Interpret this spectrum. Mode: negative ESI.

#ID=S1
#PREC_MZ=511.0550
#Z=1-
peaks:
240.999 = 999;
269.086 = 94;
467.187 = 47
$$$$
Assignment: Ion formula probably C21H19O13S-. (p = 0.57). Retention time: 50.3 min. Energy setting: 35.
Annotated peaks: 240.999 C9H5O8-
Candidates for C21H20O13S [M-H]-, with the chance of each: Thalassiolin C, O=c1cc(-c2ccc(O)cc2)oc2cc(OC3OC(CO)C(O)C(O)C3OS(=O)(=O)O)cc(O)c12: 16%; other: 84%

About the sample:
Listed for the study as a whole: Petroselinum crispum, blank sample
Instrument: LTQ-FT (Thermo Fisher Scientific)
This injection: cultivar: Paramount; tissue: root; treatment: cultivation shelf grown; organism: Petroselinum crispum
Project: LC-MS analysis of parsley
